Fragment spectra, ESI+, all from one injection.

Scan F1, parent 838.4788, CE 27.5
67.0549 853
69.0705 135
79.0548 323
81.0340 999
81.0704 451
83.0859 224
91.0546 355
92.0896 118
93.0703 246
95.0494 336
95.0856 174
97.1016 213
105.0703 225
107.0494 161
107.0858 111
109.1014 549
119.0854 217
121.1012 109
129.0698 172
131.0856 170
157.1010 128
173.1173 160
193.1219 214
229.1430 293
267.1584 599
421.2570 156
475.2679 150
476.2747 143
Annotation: Fragments with one fitting formula: 173.1173 C9H17O3+, 157.1010 C12H13+, 131.0856 C10H11+, 129.0698 C10H9+, 121.1012 C9H13+, 119.0854 C9H11+, 109.1014 C8H13+, 107.0858 C8H11+, 107.0494 C7H7O+, 105.0703 C8H9+, 97.1016 C7H13+, 95.0856 C7H11+, 95.0494 C6H7O+, 93.0703 C7H9+, 91.0546 C7H7+, 83.0859 C6H11+, 81.0704 C6H9+, 81.0340 C5H5O+, 79.0548 C6H7+, 69.0705 C5H9+, 67.0549 C5H7+. Commonly read as 91.0546 (benzyl or tropylium), though other structures fit. Formula: undetermined. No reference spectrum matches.

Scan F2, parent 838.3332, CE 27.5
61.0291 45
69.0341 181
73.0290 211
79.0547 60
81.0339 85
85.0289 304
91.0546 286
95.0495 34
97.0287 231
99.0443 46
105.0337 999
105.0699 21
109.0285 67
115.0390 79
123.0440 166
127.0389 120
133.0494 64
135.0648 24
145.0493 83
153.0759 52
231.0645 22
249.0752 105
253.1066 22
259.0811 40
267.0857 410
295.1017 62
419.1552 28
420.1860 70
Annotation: Fragments with one fitting formula: 153.0759 C5H13O5+, 127.0389 C6H7O3+, 123.0440 C7H7O2+, 115.0390 C5H7O3+, 109.0285 C6H5O2+, 97.0287 C5H5O2+, 91.0546 C7H7+, 85.0289 C4H5O2+, 81.0339 C5H5O+, 79.0547 C6H7+, 73.0290 C3H5O2+, 69.0341 C4H5O+. Commonly read as 91.0546 (benzyl or tropylium), though other structures fit. Formula: undetermined. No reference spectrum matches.

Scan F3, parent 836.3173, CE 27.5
61.0291 156 C2H5O2+
69.0341 445 C4H5O+
71.0134 56 C3H3O2+
73.0290 999 C3H5O2+
81.0340 70 C5H5O+
85.0288 837 C4H5O2+
91.0546 537 C7H7+
97.0287 901 C5H5O2+
105.0338 57 C7H5O+
109.0287 75 C6H5O2+
115.0390 499 C5H7O3+
123.0439 125 C7H7O2+
127.0388 242 C6H7O3+
133.0495 115 C5H9O4+
144.0653 59
145.0493 286 C6H9O4+
163.0600 90 C6H11O5+
180.0861 40 C6H14NO5+
223.0596 47 C11H11O5+
241.0705 79 C11H13O6+
253.1062 46
259.0808 100 C11H15O7+
285.0961 151 C13H17O7+
294.1178 54 C11H20NO8+
295.1019 224 C11H19O9+
312.1280 42
420.1856 48 C18H30NO10+
434.1659 81 C18H28NO11+
Annotation: Best ion formula, uncertain: C36H54NO21+. Estimated probability 0.61.

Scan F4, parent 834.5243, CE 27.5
60.0815 59 C3H10N+
67.0550 65 C5H7+
69.0706 30
71.0736 44
81.0704 63 C6H9+
86.0969 275 C5H12N+
93.0702 21
95.0858 41 C7H11+
104.1072 999 C5H14NO+
146.9815 208 C2H5NaO4P+
315.1927 21
337.2733 55 C21H37O3+
483.2473 352
542.3209 728 C26H50NNaO7P+
Annotation: Tentatively the lipid PC 36:5;O2 (C44H78NO10P, [M+Na]+). Estimated probability 0.51.

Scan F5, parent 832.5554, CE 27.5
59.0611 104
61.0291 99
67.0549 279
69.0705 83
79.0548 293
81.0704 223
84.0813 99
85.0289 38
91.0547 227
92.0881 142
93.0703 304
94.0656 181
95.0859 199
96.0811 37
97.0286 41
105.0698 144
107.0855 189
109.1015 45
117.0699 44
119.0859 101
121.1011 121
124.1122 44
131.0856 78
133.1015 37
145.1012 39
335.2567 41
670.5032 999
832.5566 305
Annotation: Precursor loses C6H10O5 to 670.5032. Fragments with one fitting formula: 131.0856 C10H11+, 121.1011 C9H13+, 119.0859 C9H11+, 107.0855 C8H11+, 105.0698 C8H9+, 95.0859 C7H11+, 94.0656 C6H8N+, 93.0703 C7H9+, 91.0547 C7H7+, 84.0813 C5H10N+, 81.0704 C6H9+, 79.0548 C6H7+, 69.0705 C5H9+, 67.0549 C5H7+, 59.0611 C2H7N2+. Commonly read as 91.0547 (benzyl or tropylium), though other structures fit. Formula: undetermined. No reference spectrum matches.

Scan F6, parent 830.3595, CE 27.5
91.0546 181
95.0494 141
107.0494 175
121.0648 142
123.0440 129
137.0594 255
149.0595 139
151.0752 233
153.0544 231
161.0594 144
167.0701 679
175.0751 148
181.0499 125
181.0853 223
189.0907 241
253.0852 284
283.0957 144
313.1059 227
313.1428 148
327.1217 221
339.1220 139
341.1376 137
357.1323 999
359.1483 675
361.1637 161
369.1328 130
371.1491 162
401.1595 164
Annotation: Fragments with one fitting formula: 153.0544 C8H9O3+, 123.0440 C7H7O2+, 121.0648 C8H9O+, 107.0494 C7H7O+, 95.0494 C6H7O+, 91.0546 C7H7+. Commonly read as 91.0546 (benzyl or tropylium), though other structures fit. Formula: undetermined. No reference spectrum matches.

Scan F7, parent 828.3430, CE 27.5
79.0547 68 C6H7+
91.0546 140 C7H7+
95.0495 84 C6H7O+
103.0544 95 C8H7+
105.0338 70 C7H5O+
105.0700 73 C8H9+
107.0494 119 C7H7O+
117.0699 72 C9H9+
123.0439 81 C7H7O2+
131.0491 90 C9H7O+
133.0283 125 C8H5O2+
137.0596 142 C8H9O2+
145.0647 156 C10H9O+
149.0594 70 C9H9O2+
151.0751 93 C9H11O2+
161.0596 65 C10H9O2+
163.0750 67 C10H11O2+
165.0547 73 C9H9O3+
167.0700 999 C9H11O3+
173.0595 208 C11H9O2+
175.0753 82 C11H11O2+
181.0493 495 C9H9O4+
191.0700 183 C11H11O3+
203.0700 99 C12H11O3+
205.0856 93 C12H13O3+
416.1462 158 C22H24O8+•
417.1536 233 C22H25O8+
565.2059 667 C31H33O10+
Annotation: [M+NH4]+ of C42H50O16; a weak lead is COc1cc(C(O)C(CO)Oc2c(OC)cc(C3OCC4C(c5cc(OC)c(OC(CO)C(O)c6ccc(O)c(OC)c6)c(OC)c5)OCC34)cc2OC)ccc1O or something close to it. Estimated probability 0.52.
Structure candidates for C42H50O16 [M+NH4]+, most likely first: COc1cc(C(O)C(CO)Oc2ccc(C(O)C(CO)Oc3c(OC)cc(C4OCC5C(c6cc(OC)c(O)c(OC)c6)OCC45)cc3OC)cc2OC)ccc1O 0.20; COc1cc(C(O)C(CO)Oc2c(OC)cc(C3OCC4C(c5cc(OC)c(OC(CO)C(O)c6ccc(O)c(OC)c6)c(OC)c5)OCC34)cc2OC)ccc1O 0.07; Phyllostadimer A, COc1cc(C(O)C2COC(c3cc(OC)c(O)c(OC)c3)C(C3COC(C(O)c4ccc(O)c(OC)c4)COC3c3cc(OC)c(O)c(OC)c3)CO2)ccc1O 0.03; other 0.70

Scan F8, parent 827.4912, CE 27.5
61.0291 77 C2H5O2+
67.0549 116 C5H7+
69.0342 48 C4H5O+
69.0706 37 C5H9+
73.0291 45 C3H5O2+
79.0546 100 C6H7+
81.0339 20 C5H5O+
81.0704 115 C6H9+
85.0291 66 C4H5O2+
91.0394 32 C3H7O3+
91.0544 70 C7H7+
92.0892 36
93.0703 98 C7H9+
95.0496 20 C6H7O+
95.0860 63 C7H11+
97.0287 69 C5H5O2+
101.0237 34 C4H5O3+
105.0704 43 C8H9+
107.0860 43 C8H11+
109.1016 46 C8H13+
119.0857 40 C9H11+
127.0392 18 C6H7O3+
133.1008 18 C10H13+
243.0837 34 C9H16NaO6+
331.1895 55
519.2894 72
549.2670 33 C27H42NaO10+
827.4905 999 precursor
Annotation: C45H72NaO12+; most likely C45H72O12 as [M+Na]+. No structure assigned. Estimated probability 0.77.

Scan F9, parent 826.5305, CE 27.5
67.0549 355 C5H7+
69.0705 937 C5H9+
81.0704 673 C6H9+
83.0861 317 C6H11+
85.0289 596 C4H5O2+
93.0702 468 C7H9+
95.0859 912 C7H11+
105.0702 431 C8H9+
107.0858 657 C8H11+
109.1014 869 C8H13+
119.0856 602 C9H11+
121.1013 490 C9H13+
123.1168 342 C9H15+
133.1010 451 C10H13+
135.1167 447 C10H15+
145.1010 460 C11H13+
147.1166 434 C11H15+
159.1166 567 C12H15+
161.1323 436 C12H17+
173.1323 423 C13H17+
187.1477 299 C14H19+
189.1636 311 C14H21+
201.1634 299 C15H21+
229.1948 553 C17H25+
269.2258 610 C20H29+
407.3667 999 C30H47+
449.2883 335
587.4307 299 C36H59O6+
Annotation: C44H76NO13+; most likely C44H72O13 as [M+NH4]+. No structure assigned. Estimated probability 0.77.

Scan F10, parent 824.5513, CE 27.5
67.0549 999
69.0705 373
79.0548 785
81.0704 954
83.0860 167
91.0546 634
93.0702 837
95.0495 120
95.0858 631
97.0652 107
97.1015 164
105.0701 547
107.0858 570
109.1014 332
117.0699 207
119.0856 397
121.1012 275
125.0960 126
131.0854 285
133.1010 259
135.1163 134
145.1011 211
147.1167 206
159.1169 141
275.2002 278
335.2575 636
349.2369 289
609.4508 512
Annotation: Fragments with one fitting formula: 159.1169 C12H15+, 147.1167 C11H15+, 145.1011 C11H13+, 133.1010 C10H13+, 131.0854 C10H11+, 125.0960 C8H13O+, 121.1012 C9H13+, 119.0856 C9H11+, 117.0699 C9H9+, 109.1014 C8H13+, 107.0858 C8H11+, 105.0701 C8H9+, 97.1015 C7H13+, 97.0652 C6H9O+, 95.0858 C7H11+, 95.0495 C6H7O+, 93.0702 C7H9+, 91.0546 C7H7+, 83.0860 C6H11+, 81.0704 C6H9+, 79.0548 C6H7+, 69.0705 C5H9+, 67.0549 C5H7+. Commonly read as 91.0546 (benzyl or tropylium), though other structures fit. Formula: undetermined. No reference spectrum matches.

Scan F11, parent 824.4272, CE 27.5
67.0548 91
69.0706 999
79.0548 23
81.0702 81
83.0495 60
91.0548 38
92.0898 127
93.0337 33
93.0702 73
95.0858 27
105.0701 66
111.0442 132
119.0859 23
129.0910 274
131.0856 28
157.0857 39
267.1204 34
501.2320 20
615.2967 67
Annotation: Fragments with one fitting formula: 129.0910 C7H13O2+, 111.0442 C6H7O2+, 105.0701 C8H9+, 93.0702 C7H9+, 83.0495 C5H7O+, 81.0702 C6H9+, 69.0706 C5H9+, 67.0548 C5H7+. Formula: undetermined. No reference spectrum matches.

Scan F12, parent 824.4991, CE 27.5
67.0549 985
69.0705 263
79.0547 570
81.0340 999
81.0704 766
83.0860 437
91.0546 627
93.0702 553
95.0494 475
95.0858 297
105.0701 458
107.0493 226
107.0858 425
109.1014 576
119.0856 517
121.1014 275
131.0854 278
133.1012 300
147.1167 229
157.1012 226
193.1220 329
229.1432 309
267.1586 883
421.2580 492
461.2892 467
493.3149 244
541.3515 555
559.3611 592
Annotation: Fragments with one fitting formula: 157.1012 C12H13+, 147.1167 C11H15+, 133.1012 C10H13+, 131.0854 C10H11+, 121.1014 C9H13+, 119.0856 C9H11+, 109.1014 C8H13+, 107.0858 C8H11+, 107.0493 C7H7O+, 105.0701 C8H9+, 95.0858 C7H11+, 95.0494 C6H7O+, 93.0702 C7H9+, 91.0546 C7H7+, 83.0860 C6H11+, 81.0704 C6H9+, 81.0340 C5H5O+, 79.0547 C6H7+, 69.0705 C5H9+, 67.0549 C5H7+. Commonly read as 91.0546 (benzyl or tropylium), though other structures fit. Formula: undetermined. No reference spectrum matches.

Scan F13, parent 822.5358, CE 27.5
57.0343 135 C3H5O+
67.0549 667 C5H7+
69.0341 135 C4H5O+
69.0706 414 C5H9+
79.0547 556 C6H7+
81.0704 629 C6H9+
83.0860 137 C6H11+
91.0546 328 C7H7+
93.0703 560 C7H9+
95.0494 137 C6H7O+
95.0858 455 C7H11+
97.0288 119 C5H5O2+
97.1014 165 C7H13+
105.0701 225 C8H9+
107.0858 324 C8H11+
109.1014 203 C8H13+
119.0857 202 C9H11+
121.1013 209 C9H13+
125.0964 118 C8H13O+
131.0854 153 C10H11+
133.1011 125 C10H13+
145.1009 118 C11H13+
223.1325 259 C13H19O3+
273.1845 127 C18H25O2+
291.1948 999 C18H27O3+
335.2573 813 C21H35O3+
365.2313 404 C21H33O5+
625.4449 986 C39H61O6+ (loss of C6H15NO6)
Annotation: C45H76NO12+; most likely C45H72O12 as [M+NH4]+. No structure assigned. Estimated probability 0.74.

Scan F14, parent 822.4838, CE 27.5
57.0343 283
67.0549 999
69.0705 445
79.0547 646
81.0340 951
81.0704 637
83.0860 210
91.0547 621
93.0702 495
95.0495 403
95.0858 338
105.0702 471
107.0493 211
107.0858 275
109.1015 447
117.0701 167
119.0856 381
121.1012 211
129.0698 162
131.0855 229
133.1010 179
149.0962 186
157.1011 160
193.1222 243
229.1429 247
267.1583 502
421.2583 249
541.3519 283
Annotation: Fragments with one fitting formula: 157.1011 C12H13+, 149.0962 C10H13O+, 133.1010 C10H13+, 131.0855 C10H11+, 129.0698 C10H9+, 121.1012 C9H13+, 119.0856 C9H11+, 117.0701 C9H9+, 109.1015 C8H13+, 107.0858 C8H11+, 107.0493 C7H7O+, 105.0702 C8H9+, 95.0858 C7H11+, 95.0495 C6H7O+, 93.0702 C7H9+, 91.0547 C7H7+, 83.0860 C6H11+, 81.0704 C6H9+, 81.0340 C5H5O+, 79.0547 C6H7+, 69.0705 C5H9+, 67.0549 C5H7+. Commonly read as 91.0547 (benzyl or tropylium), though other structures fit. Formula: undetermined. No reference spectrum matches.

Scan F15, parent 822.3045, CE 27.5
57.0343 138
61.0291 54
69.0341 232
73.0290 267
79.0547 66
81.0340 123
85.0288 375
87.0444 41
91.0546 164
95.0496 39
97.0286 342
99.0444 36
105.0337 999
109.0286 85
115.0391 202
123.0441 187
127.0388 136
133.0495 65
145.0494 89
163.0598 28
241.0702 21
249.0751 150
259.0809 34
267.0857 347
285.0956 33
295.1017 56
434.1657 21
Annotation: Fragments with one fitting formula: 127.0388 C6H7O3+, 123.0441 C7H7O2+, 115.0391 C5H7O3+, 109.0286 C6H5O2+, 97.0286 C5H5O2+, 91.0546 C7H7+, 85.0288 C4H5O2+, 81.0340 C5H5O+, 79.0547 C6H7+, 73.0290 C3H5O2+, 69.0341 C4H5O+. Commonly read as 91.0546 (benzyl or tropylium), though other structures fit. Formula: undetermined. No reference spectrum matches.

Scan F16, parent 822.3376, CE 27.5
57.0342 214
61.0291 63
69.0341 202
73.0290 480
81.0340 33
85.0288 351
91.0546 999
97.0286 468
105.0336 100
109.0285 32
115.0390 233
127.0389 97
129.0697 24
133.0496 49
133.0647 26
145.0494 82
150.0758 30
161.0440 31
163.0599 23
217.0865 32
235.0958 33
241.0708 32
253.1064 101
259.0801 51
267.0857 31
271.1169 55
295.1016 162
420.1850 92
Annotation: Fragments with one fitting formula: 127.0389 C6H7O3+, 115.0390 C5H7O3+, 97.0286 C5H5O2+, 91.0546 C7H7+, 85.0288 C4H5O2+, 73.0290 C3H5O2+, 69.0341 C4H5O+, 61.0291 C2H5O2+. Commonly read as 91.0546 (benzyl or tropylium), though other structures fit. Formula: undetermined. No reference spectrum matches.

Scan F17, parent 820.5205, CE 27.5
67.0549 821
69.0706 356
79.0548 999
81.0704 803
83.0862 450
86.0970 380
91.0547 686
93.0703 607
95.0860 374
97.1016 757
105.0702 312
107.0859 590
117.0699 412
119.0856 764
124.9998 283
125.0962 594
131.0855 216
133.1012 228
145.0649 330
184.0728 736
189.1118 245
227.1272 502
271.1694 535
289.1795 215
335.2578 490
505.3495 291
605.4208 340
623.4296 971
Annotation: Fragments with one fitting formula: 133.1012 C10H13+, 131.0855 C10H11+, 125.0962 C8H13O+, 119.0856 C9H11+, 117.0699 C9H9+, 107.0859 C8H11+, 105.0702 C8H9+, 97.1016 C7H13+, 95.0860 C7H11+, 93.0703 C7H9+, 91.0547 C7H7+, 86.0970 C5H12N+, 83.0862 C6H11+, 81.0704 C6H9+, 79.0548 C6H7+, 67.0549 C5H7+. Commonly read as 91.0547 (benzyl or tropylium), though other structures fit. Formula: undetermined. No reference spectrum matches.

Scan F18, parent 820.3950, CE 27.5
57.0343 251 C3H5O+
59.0499 142 C3H7O+
69.0341 654 C4H5O+
73.0290 265 C3H5O2+
81.0339 94 C5H5O+
85.0289 999 C4H5O2+
87.0445 365 C4H7O2+
97.0286 682 C5H5O2+
105.0337 352 C7H5O+
105.0701 208 C8H9+
107.0857 379 C8H11+
109.0650 118 C7H9O+
109.1015 92 C8H13+
115.0390 636 C5H7O3+
119.0855 111 C9H11+
123.0803 171 C8H11O+
127.0389 209 C6H7O3+
133.0494 438 C5H9O4+
137.0959 869 C9H13O+
145.0493 273 C6H9O4+
150.0759 96 C5H12NO4+
163.0598 92 C6H11O5+
207.1376 226 C13H19O2+
225.1481 135 C13H21O3+
259.0812 122 C11H15O7+
285.1328 171 C14H21O6+
295.1014 156
434.2012 261 C19H32NO10+
Annotation: Best ion formula, uncertain: C38H62NO18+. Estimated probability 0.83.

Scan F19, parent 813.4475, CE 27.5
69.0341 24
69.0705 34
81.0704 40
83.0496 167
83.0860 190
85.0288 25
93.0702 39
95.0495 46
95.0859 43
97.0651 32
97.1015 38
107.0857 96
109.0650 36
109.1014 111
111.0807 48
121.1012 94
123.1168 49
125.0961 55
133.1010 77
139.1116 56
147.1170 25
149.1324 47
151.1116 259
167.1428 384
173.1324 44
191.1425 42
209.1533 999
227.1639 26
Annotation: Fragments with one fitting formula: 151.1116 C10H15O+, 139.1116 C9H15O+, 133.1010 C10H13+, 125.0961 C8H13O+, 121.1012 C9H13+, 109.1014 C8H13+, 107.0857 C8H11+, 83.0860 C6H11+, 83.0496 C5H7O+. Formula: undetermined. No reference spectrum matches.

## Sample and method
Organism listed for the study: Prunus persica
Instrument: Q Exactive
Study: Reference metabolome of Prunus persica, several tissues, redundant spectra removed
